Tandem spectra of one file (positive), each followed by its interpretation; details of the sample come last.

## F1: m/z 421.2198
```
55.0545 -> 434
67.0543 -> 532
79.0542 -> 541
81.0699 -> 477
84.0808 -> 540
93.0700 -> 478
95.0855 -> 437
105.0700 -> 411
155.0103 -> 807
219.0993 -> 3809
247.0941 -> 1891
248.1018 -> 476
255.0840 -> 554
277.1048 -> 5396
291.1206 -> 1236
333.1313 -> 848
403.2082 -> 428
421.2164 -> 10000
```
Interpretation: Low-mass fragments fit 105.0700 C8H9+, 95.0855 C7H11+, 93.0700 C7H9+, 84.0808 C5H10N+, 81.0699 C6H9+, 79.0542 C6H7+, 67.0543 C5H7+, 55.0545 C4H7+. Observed at 2.9 min.

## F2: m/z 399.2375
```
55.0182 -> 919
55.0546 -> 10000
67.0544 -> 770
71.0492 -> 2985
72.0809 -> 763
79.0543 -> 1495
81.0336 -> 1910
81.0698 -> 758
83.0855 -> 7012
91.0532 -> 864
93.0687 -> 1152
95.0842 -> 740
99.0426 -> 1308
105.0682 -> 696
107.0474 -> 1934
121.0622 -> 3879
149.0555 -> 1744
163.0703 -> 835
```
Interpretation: Likely formula C21H34O7 ([M+H]+, ion C21H35O7+). This ion alone may not settle the call. Observed at 2.9 min.
Peaks:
  55.0182 C3H3O+
  55.0546 C4H7+
  67.0544 C5H7+
  71.0492 C4H7O+
  79.0543 C6H7+
  81.0336 C5H5O+
  81.0698 C6H9+
  83.0855 C6H11+

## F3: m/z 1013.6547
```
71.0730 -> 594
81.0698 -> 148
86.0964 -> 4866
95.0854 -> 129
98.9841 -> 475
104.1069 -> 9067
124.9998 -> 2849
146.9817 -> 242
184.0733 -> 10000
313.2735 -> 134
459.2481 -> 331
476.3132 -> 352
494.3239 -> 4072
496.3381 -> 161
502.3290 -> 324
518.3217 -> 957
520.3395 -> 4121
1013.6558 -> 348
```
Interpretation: Likely the lipid LPC 16:0 (C24H50NO7P, [2M+Na]+). This ion alone may not settle the call. Observed at 3.0 min.
Peaks:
  86.0964 C5H12N+
  104.1069 C5H14NO+
  518.3217 C24H50NNaO7P+
  1013.6558 C48H100N2NaO14P2+ (precursor)

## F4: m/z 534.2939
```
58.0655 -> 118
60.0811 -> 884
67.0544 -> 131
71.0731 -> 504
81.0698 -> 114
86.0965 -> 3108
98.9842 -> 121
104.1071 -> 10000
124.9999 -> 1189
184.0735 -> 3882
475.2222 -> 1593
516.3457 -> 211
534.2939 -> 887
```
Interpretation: A weak lead: LPC 16:0, C24H50NO7P, [M+K]+. Observed at 3.0 min.
Peaks:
  60.0811 C3H10N+
  86.0965 C5H12N+
  104.1071 C5H14NO+
  475.2222 C21H41KO7P+ (C3H9N lost)
  534.2939 C24H50KNO7P+ (precursor)

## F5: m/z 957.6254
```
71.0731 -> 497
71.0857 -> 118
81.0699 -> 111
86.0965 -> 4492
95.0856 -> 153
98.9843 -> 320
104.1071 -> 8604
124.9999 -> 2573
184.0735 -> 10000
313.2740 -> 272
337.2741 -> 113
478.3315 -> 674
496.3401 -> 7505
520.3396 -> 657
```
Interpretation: Low-mass fragments fit 104.1071 C5H14NO+, 86.0965 C5H12N+. Commonly read as 104.1071 (choline), though other structures fit. Observed at 3.0 min.

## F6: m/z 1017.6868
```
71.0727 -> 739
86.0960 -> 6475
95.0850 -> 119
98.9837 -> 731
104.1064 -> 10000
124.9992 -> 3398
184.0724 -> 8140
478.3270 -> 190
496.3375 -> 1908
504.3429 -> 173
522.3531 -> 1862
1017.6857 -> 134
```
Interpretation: Low-mass fragments fit 104.1064 C5H14NO+, 86.0960 C5H12N+. Commonly read as 104.1064 (choline), though other structures fit. Observed at 3.0 min.

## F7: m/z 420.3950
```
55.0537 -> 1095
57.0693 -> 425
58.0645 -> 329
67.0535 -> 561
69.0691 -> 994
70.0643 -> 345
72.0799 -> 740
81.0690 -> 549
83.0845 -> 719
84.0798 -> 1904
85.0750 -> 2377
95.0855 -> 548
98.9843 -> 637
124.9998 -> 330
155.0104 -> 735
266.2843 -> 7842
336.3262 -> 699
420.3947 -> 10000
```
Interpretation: Ion formula probably C26H50N3O+. Observed at 3.0 min.
Peaks:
  55.0537 C4H7+
  57.0693 C4H9+
  58.0645 C3H8N+
  67.0535 C5H7+
  69.0691 C5H9+
  70.0643 C4H8N+
  72.0799 C4H10N+
  81.0690 C6H9+
  95.0855 C7H11+
  266.2843 C18H36N+
  336.3262 C22H42NO+ (C4H8N2 lost)
  420.3947 C26H50N3O+ (precursor)

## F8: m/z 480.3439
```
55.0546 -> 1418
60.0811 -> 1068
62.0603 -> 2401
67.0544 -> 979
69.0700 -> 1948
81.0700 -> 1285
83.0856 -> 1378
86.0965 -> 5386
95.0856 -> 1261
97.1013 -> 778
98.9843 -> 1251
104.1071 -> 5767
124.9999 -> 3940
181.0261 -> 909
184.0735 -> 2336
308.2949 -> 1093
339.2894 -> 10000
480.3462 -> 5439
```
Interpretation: Likely the lipid LPC O-16:1 (C24H50NO6P, [M+H]+). Observed at 3.0 min.
Peaks:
  55.0546 C4H7+
  60.0811 C3H10N+
  62.0603 C2H8NO+
  67.0544 C5H7+
  69.0700 C5H9+
  81.0700 C6H9+
  83.0856 C6H11+
  86.0965 C5H12N+
  95.0856 C7H11+
  97.1013 C7H13+
  98.9843 H4O4P+
  104.1071 C5H14NO+
  124.9999 C2H6O4P+
  181.0261 C5H10O5P+
  184.0735 C5H15NO4P+
  308.2949 C20H38NO+
  339.2894 C21H39O3+
  480.3462 C24H51NO6P+ (precursor)

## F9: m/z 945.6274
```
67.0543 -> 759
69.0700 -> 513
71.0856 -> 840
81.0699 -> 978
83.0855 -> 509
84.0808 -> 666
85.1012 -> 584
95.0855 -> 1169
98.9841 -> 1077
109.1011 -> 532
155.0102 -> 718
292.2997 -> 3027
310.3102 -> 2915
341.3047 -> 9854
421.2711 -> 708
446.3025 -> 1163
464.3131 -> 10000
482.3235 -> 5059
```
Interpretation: Ion formula probably C46H95N2O13P2+. This ion alone may not settle the call. Observed at 3.1 min.
Peaks:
  67.0543 C5H7+
  69.0700 C5H9+
  71.0856 C5H11+
  81.0699 C6H9+
  83.0855 C6H11+
  84.0808 C5H10N+
  85.1012 C6H13+
  95.0855 C7H11+
  98.9841 H4O4P+
  109.1011 C8H13+
  155.0102 C3H8O5P+
  292.2997 C20H38N+
  310.3102 C20H40NO+
  341.3047 C21H41O3+
  446.3025 C23H45NO5P+
  464.3131 C23H47NO6P+
  482.3235 C23H49NO7P+

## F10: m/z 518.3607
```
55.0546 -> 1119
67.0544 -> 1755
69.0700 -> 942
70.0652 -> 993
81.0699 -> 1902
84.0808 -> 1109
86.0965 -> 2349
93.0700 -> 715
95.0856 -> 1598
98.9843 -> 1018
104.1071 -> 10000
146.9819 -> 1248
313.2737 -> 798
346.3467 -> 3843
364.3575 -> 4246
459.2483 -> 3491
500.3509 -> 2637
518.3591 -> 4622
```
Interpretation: A weak lead: LPC O-19:3, C27H52NO6P, [M+H]+. Observed at 3.2 min.
Peaks:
  55.0546 C4H7+
  67.0544 C5H7+
  69.0700 C5H9+
  70.0652 C4H8N+
  81.0699 C6H9+
  84.0808 C5H10N+
  86.0965 C5H12N+
  93.0700 C7H9+
  95.0856 C7H11+
  98.9843 H4O4P+
  104.1071 C5H14NO+
  313.2737 C19H37O3+
  346.3467 C24H44N+
  364.3575 C24H46NO+
  500.3509 C27H51NO5P+ (H2O lost)
  518.3591 C27H53NO6P+ (precursor)

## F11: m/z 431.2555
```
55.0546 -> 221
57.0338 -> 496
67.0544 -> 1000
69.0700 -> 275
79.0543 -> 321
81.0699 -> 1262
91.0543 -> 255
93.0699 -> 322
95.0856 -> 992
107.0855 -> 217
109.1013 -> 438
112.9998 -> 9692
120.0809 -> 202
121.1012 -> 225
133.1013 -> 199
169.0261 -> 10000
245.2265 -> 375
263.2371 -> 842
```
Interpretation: Ion formula probably C20H41NaO6P+. This scan alone may not settle the call. Observed at 3.3 min.
Peaks:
  57.0338 C3H5O+
  67.0544 C5H7+
  81.0699 C6H9+
  95.0856 C7H11+
  109.1013 C8H13+
  263.2371 C18H31O+

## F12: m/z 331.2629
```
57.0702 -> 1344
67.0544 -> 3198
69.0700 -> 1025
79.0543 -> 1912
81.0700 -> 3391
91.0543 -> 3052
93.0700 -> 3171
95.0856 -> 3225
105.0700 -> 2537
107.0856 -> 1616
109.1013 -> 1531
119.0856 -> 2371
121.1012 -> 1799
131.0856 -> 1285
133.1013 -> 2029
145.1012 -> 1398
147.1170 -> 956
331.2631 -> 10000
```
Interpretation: A weak lead: FA 22:4;O, C22H36O3, [M+H-H2O]+. Observed at 3.3 min.
Peaks:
  57.0702 C4H9+
  67.0544 C5H7+
  69.0700 C5H9+
  79.0543 C6H7+
  81.0700 C6H9+
  91.0543 C7H7+
  93.0700 C7H9+
  95.0856 C7H11+
  105.0700 C8H9+
  107.0856 C8H11+
  109.1013 C8H13+
  119.0856 C9H11+
  121.1012 C9H13+
  131.0856 C10H11+
  133.1013 C10H13+
  145.1012 C11H13+
  147.1170 C11H15+
  331.2631 C22H35O2+ (precursor)

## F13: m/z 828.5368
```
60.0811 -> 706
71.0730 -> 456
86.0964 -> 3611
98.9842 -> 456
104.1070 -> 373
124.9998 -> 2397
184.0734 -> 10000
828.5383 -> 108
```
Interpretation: Ion formula probably C44H79NO11P+. Likely class: Glycerophospholipids. Observed at 3.4 min.
Peaks:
  60.0811 C3H10N+
  86.0964 C5H12N+
  98.9842 H4O4P+
  124.9998 C2H6O4P+
  184.0734 C5H15NO4P+
  828.5383 C44H79NO11P+ (precursor)

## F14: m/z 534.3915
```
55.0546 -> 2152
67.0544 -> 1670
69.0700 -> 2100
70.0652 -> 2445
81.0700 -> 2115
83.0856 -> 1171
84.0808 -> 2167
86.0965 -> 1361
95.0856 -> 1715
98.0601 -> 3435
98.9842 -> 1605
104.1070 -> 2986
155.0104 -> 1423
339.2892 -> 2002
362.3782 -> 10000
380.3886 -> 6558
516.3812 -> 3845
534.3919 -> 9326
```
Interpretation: A weak lead: LPC O-20:2, C28H56NO6P, [M+H]+. Observed at 3.4 min.
Peaks:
  55.0546 C4H7+
  67.0544 C5H7+
  69.0700 C5H9+
  70.0652 C4H8N+
  81.0700 C6H9+
  83.0856 C6H11+
  84.0808 C5H10N+
  86.0965 C5H12N+
  95.0856 C7H11+
  98.0601 C5H8NO+
  98.9842 H4O4P+
  104.1070 C5H14NO+
  155.0104 C3H8O5P+
  339.2892 C21H39O3+
  362.3782 C25H48N+
  380.3886 C25H50NO+
  516.3812 C28H55NO5P+ (H2O lost)
  534.3919 C28H57NO6P+ (precursor)

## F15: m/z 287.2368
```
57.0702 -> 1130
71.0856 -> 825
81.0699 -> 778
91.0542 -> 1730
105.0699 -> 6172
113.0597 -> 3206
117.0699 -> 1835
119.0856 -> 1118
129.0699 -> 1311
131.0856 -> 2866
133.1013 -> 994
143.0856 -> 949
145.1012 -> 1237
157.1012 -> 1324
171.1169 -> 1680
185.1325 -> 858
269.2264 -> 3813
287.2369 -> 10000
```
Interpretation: Likely formula C20H32O2 ([M+H-H2O]+, ion C20H31O+). Observed at 3.5 min.
Peaks:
  57.0702 C4H9+
  71.0856 C5H11+
  81.0699 C6H9+
  91.0542 C7H7+
  105.0699 C8H9+
  117.0699 C9H9+
  119.0856 C9H11+
  129.0699 C10H9+
  131.0856 C10H11+
  133.1013 C10H13+
  143.0856 C11H11+
  145.1012 C11H13+
  157.1012 C12H13+
  171.1169 C13H15+
  185.1325 C14H17+
  269.2264 C20H29+ (H2O lost)
  287.2369 C20H31O+ (precursor)

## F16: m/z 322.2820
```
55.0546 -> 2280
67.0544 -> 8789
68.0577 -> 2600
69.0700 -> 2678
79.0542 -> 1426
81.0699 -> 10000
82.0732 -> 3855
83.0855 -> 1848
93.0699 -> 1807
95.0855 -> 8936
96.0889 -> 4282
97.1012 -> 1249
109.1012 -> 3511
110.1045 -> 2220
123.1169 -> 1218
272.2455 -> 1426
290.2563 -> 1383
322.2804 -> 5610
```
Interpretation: Ion formula probably C21H37O2+. What was isolated is the M+1 isotope of that ion. Observed at 3.5 min.

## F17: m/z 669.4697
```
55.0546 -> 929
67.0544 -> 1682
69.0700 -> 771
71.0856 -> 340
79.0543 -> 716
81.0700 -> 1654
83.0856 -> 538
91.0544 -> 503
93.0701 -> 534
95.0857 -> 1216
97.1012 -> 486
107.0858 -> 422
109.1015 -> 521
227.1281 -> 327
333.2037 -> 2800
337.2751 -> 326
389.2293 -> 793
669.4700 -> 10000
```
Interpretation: Ion formula probably C39H66NaO7+. Observed at 3.7 min.
Peaks:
  55.0546 C4H7+
  67.0544 C5H7+
  69.0700 C5H9+
  71.0856 C5H11+
  79.0543 C6H7+
  81.0700 C6H9+
  83.0856 C6H11+
  91.0544 C7H7+
  93.0701 C7H9+
  95.0857 C7H11+
  97.1012 C7H13+
  107.0858 C8H11+
  109.1015 C8H13+
  227.1281 C12H19O4+
  333.2037 C18H30NaO4+
  337.2751 C21H37O3+
  389.2293 C21H34NaO5+
  669.4700 C39H66NaO7+ (precursor)

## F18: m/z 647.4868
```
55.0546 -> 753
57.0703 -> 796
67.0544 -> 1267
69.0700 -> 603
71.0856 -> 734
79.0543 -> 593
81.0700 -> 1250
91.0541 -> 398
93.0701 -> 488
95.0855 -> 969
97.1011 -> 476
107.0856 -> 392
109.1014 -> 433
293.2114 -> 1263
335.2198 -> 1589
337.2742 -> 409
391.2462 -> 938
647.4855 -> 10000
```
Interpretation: Ion formula probably C37H68NaO7+. Observed at 3.7 min.
Peaks:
  55.0546 C4H7+
  57.0703 C4H9+
  67.0544 C5H7+
  69.0700 C5H9+
  71.0856 C5H11+
  79.0543 C6H7+
  81.0700 C6H9+
  91.0541 C7H7+
  93.0701 C7H9+
  95.0855 C7H11+
  97.1011 C7H13+
  107.0856 C8H11+
  109.1014 C8H13+
  293.2114 C18H29O3+
  335.2198 C18H32NaO4+
  337.2742 C21H37O3+
  391.2462 C21H36NaO5+
  647.4855 C37H68NaO7+ (precursor)

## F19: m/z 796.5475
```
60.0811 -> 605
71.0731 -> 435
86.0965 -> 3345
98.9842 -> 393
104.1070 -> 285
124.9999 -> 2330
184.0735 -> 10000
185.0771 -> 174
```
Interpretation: Likely formula C44H78NO9P ([M+H]+, ion C44H79NO9P+). Likely class: Glycerophospholipids. Observed at 3.7 min.
Peaks:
  60.0811 C3H10N+
  86.0965 C5H12N+
  124.9999 C2H6O4P+
  184.0735 C5H15NO4P+

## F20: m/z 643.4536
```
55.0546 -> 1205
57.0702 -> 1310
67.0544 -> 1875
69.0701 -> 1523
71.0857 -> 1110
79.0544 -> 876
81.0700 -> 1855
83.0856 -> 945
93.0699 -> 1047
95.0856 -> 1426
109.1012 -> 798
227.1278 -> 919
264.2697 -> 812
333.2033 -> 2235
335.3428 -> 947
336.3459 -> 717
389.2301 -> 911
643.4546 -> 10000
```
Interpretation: Low-mass fragments fit 109.1012 C8H13+, 95.0856 C7H11+, 93.0699 C7H9+, 83.0856 C6H11+, 81.0700 C6H9+, 79.0544 C6H7+, 71.0857 C5H11+, 69.0701 C5H9+, 67.0544 C5H7+, 57.0702 C4H9+, 55.0546 C4H7+. Tentative formulas, best first: C34H63N2O9+, score 0.20. Observed at 3.7 min.

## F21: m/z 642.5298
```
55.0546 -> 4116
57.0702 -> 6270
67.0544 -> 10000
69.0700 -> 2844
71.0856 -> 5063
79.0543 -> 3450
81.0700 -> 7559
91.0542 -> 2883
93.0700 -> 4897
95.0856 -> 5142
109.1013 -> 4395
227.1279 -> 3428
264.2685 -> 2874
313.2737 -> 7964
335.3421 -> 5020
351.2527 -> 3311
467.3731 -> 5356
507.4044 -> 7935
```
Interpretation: Tentative formulas, best first: C37H72NO7+, score 0.81. If C37H72NO7+: fragments: 467.3731 C28H51O5+, 351.2527 C21H35O4+, 313.2737 C19H37O3+, 264.2685 C18H34N+, 227.1279 C12H19O4+, 109.1013 C8H13+, 95.0856 C7H11+, 93.0700 C7H9+, 91.0542 C7H7+, 81.0700 C6H9+, 79.0543 C6H7+, 71.0856 C5H11+, 69.0700 C5H9+, 67.0544 C5H7+, 57.0702 C4H9+, 55.0546 C4H7+. Observed at 3.7 min.

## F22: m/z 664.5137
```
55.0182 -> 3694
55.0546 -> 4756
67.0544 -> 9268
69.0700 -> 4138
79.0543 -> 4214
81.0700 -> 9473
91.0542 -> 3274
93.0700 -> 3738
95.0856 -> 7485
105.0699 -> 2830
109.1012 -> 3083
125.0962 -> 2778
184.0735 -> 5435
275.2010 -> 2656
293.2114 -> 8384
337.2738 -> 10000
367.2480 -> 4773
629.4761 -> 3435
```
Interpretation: Losses from the precursor: H2O + NH3 to 629.4761. Tentative formulas, best first: C39H70NO7+, score 0.79. Top candidate: [M+H]+ of C39H69NO7. If C39H70NO7+: assigned ions: 629.4761 C39H65O6+, 367.2480 C21H35O5+, 337.2738 C21H37O3+, 293.2114 C18H29O3+, 275.2010 C18H27O2+, 125.0962 C8H13O+, 109.1012 C8H13+, 105.0699 C8H9+, 95.0856 C7H11+, 93.0700 C7H9+, 91.0542 C7H7+, 81.0700 C6H9+, 79.0543 C6H7+, 69.0700 C5H9+, 67.0544 C5H7+, 55.0546 C4H7+, 55.0182 C3H3O+. Observed at 3.7 min.

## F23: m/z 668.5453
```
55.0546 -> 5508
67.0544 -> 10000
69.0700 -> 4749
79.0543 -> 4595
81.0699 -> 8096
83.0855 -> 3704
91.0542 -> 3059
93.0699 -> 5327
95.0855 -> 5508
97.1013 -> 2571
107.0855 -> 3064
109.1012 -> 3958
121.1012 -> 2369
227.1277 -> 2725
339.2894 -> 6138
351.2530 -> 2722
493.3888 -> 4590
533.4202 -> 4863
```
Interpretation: Ion formula probably C39H74NO7+. Observed at 3.7 min.
Peaks:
  55.0546 C4H7+
  67.0544 C5H7+
  69.0700 C5H9+
  79.0543 C6H7+
  81.0699 C6H9+
  83.0855 C6H11+
  91.0542 C7H7+
  93.0699 C7H9+
  95.0855 C7H11+
  97.1013 C7H13+
  107.0855 C8H11+
  109.1012 C8H13+
  121.1012 C9H13+
  227.1277 C12H19O4+
  339.2894 C21H39O3+
  351.2530 C21H35O4+
  493.3888 C30H53O5+

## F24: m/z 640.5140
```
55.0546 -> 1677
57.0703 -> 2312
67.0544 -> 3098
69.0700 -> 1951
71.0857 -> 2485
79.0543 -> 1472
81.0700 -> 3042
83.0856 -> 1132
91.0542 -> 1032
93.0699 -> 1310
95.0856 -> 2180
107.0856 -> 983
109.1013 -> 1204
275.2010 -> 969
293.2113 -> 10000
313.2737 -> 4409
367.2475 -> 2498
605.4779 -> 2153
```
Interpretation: Ion formula probably C37H70NO7+. Observed at 3.7 min.
Peaks:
  55.0546 C4H7+
  57.0703 C4H9+
  67.0544 C5H7+
  69.0700 C5H9+
  71.0857 C5H11+
  79.0543 C6H7+
  81.0700 C6H9+
  83.0856 C6H11+
  91.0542 C7H7+
  93.0699 C7H9+
  95.0856 C7H11+
  107.0856 C8H11+
  109.1013 C8H13+
  275.2010 C18H27O2+
  293.2113 C18H29O3+
  313.2737 C19H37O3+
  367.2475 C21H35O5+
  605.4779 C37H65O6+ (H2O + NH3 lost)

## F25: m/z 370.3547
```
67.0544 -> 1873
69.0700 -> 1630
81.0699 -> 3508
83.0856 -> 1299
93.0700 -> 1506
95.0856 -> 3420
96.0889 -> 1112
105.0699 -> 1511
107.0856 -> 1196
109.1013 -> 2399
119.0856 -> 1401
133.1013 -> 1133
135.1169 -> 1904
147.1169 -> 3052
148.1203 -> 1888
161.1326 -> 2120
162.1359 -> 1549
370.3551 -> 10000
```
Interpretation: Composition C27H45+; not identified further. Likely class: Steroids and steroid derivatives. What was isolated is the M+1 isotope of that ion. Observed at 3.7 min.

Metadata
Organism or sample type: Mus musculus
Instrument: Q Exactive
Study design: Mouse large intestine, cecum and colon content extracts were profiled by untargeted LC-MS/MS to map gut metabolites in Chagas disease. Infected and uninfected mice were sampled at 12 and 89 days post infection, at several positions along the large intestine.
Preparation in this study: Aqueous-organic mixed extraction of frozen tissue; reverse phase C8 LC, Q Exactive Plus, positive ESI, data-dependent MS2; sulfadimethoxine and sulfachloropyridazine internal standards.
Run details: treatment: Trypanosoma cruzi infection; time: 89 days post infection; health: Chagas disease; material: large intestine tissue; method: reverse phase C8, positive ESI, Q Exactive Plus, ddMS2; setting: 2.5 cm from anus
Dataset: Mice GIMap Large-Intestine Positive
